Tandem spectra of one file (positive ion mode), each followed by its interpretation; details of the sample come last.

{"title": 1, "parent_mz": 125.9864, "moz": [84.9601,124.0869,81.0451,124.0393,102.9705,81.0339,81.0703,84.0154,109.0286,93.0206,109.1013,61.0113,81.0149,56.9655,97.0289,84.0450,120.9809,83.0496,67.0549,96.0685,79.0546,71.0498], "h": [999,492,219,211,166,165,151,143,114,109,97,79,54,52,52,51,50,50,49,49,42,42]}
No formula scored well. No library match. Retention time: 7.0 min.

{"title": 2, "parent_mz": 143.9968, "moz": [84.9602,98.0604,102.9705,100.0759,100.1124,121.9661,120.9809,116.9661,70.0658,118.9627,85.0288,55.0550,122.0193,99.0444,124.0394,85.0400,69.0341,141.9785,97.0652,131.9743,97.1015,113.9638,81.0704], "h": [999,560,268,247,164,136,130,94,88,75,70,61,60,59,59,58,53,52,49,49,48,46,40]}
Low-mass fragments fit 69.0341 C4H5O+. No formula scored well. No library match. Retention time: 7.0 min.

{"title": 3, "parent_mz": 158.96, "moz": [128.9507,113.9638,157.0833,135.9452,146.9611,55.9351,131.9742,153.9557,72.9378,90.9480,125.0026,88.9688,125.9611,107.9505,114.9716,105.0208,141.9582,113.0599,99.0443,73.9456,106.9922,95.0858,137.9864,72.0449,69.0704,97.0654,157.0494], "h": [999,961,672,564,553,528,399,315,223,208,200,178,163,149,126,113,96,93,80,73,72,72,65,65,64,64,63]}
No formula scored well. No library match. Retention time: 7.0 min.

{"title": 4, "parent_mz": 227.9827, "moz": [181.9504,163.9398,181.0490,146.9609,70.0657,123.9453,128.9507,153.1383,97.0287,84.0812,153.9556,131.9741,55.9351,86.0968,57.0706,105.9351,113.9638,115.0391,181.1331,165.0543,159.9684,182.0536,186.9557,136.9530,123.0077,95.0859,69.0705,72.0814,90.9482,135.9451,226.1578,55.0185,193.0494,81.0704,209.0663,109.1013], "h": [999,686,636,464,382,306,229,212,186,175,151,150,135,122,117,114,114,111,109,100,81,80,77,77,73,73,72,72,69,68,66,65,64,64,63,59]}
Likely inorganic or metal-containing ion. A better scan would help confirm this. Estimated probability 0.78. Retention time: 7.0 min.

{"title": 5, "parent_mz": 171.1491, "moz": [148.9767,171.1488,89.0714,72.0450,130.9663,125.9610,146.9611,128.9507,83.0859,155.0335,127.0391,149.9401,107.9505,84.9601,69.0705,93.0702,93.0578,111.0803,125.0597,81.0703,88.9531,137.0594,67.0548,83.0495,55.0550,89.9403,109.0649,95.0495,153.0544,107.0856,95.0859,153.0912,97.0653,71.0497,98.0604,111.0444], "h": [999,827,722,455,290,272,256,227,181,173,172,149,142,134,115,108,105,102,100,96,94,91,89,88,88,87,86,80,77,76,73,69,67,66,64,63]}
Low-mass fragments fit 98.0604 C5H8NO+, 97.0653 C6H9O+, 95.0859 C7H11+, 89.0714 C3H9N2O+, 83.0859 C6H11+, 83.0495 C5H7O+, 81.0703 C6H9+, 72.0450 C3H6NO+, 71.0497 C4H7O+, 69.0705 C5H9+, 67.0548 C5H7+, 55.0550 C4H7+. No formula scored well. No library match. Retention time: 7.0 min.

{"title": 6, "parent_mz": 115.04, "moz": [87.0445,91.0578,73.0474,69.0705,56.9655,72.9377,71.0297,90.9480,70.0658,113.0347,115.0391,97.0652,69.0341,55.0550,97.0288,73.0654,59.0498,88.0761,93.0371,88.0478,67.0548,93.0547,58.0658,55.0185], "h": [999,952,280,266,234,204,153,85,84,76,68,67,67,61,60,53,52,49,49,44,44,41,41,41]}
Low-mass fragments fit 97.0288 C5H5O2+, 87.0445 C4H7O2+, 69.0341 C4H5O+, 59.0498 C3H7O+, 55.0550 C4H7+. No formula scored well. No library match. Retention time: 7.0 min.

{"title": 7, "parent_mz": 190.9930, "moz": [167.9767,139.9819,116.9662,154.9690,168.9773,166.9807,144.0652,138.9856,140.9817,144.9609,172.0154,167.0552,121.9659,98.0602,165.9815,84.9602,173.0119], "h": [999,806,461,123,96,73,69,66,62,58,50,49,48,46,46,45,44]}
Likely inorganic or metal-containing ion. Estimated probability 0.80. Retention time: 6.9 min.

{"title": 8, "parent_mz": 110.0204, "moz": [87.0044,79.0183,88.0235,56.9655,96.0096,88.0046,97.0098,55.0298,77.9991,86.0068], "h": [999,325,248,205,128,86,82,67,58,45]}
No formula scored well. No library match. Retention time: 7.0 min.

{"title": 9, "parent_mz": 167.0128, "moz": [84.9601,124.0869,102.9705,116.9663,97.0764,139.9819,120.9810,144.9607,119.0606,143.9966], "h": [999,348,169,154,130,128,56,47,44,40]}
Likely inorganic or metal-containing ion. Estimated probability 0.80. Retention time: 7.0 min.

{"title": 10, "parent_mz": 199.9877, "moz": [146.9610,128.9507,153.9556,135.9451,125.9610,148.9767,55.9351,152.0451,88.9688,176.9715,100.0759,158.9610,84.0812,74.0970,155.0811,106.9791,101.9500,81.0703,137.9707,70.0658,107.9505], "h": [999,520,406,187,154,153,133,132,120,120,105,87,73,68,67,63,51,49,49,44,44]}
Likely inorganic or metal-containing ion. Estimated probability 0.80. Retention time: 7.0 min.

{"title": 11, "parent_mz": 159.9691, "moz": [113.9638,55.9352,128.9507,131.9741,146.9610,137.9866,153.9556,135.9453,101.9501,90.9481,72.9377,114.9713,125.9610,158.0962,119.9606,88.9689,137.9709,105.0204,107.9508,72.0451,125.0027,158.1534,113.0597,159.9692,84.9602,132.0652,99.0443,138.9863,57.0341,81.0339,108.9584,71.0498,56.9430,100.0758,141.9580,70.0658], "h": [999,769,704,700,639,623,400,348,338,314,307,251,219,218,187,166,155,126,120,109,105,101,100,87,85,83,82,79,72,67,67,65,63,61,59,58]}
No formula scored well. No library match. Retention time: 6.9 min.

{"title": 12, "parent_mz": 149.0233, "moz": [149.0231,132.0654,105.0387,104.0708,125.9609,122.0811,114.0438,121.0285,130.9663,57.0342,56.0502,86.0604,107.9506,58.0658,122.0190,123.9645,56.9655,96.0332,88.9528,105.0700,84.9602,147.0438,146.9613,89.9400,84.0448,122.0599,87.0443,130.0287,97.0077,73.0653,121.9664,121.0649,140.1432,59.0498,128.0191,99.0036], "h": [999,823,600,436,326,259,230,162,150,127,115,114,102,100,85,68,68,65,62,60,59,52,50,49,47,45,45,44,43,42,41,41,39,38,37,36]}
Low-mass fragments fit 87.0443 C4H7O2+, 86.0604 C4H8NO+, 84.0448 C4H6NO+, 57.0342 C3H5O+. No formula scored well. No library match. Retention time: 7.0 min.

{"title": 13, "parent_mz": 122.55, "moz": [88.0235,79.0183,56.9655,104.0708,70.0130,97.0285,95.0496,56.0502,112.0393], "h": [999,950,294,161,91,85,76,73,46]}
No formula scored well. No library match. Retention time: 7.0 min.

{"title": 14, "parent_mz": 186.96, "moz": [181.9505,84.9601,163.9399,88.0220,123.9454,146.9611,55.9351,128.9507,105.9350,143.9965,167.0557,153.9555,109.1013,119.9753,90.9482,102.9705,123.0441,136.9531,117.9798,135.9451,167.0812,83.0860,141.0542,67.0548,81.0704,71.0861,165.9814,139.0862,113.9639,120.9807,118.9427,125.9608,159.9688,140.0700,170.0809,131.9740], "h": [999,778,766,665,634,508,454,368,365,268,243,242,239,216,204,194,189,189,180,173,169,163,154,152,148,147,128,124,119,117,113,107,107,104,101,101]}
Likely inorganic or metal-containing ion. Estimated probability 0.80. Retention time: 7.0 min.

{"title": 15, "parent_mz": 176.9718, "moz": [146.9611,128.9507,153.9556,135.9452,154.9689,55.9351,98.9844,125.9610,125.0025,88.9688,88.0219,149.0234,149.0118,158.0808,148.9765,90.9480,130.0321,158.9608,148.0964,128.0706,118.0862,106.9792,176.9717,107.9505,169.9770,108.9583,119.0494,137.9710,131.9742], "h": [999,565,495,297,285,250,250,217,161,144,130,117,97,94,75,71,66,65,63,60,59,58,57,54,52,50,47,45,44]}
Likely inorganic or metal-containing ion. Estimated probability 0.80. Retention time: 6.9 min.

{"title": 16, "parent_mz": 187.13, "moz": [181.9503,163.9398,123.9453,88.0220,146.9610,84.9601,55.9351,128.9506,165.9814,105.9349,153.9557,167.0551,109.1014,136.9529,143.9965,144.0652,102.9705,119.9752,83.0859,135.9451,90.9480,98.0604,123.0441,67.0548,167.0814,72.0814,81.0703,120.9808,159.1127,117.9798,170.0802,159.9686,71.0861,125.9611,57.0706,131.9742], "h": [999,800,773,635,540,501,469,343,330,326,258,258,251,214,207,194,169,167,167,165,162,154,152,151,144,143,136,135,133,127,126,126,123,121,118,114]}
No formula scored well. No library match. Retention time: 6.9 min.

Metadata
Sample origin: Nostoc punctiforme
Acquired on: Q Exactive
Preparation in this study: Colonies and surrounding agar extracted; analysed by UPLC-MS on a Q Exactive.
This injection: strain: ATCC 29133 (PCC 73102); extract: colony and surrounding agar; medium: BG110 agar (no nitrogen); genotype: wild type
Project: Nostoc punctiforme ATCC 29133
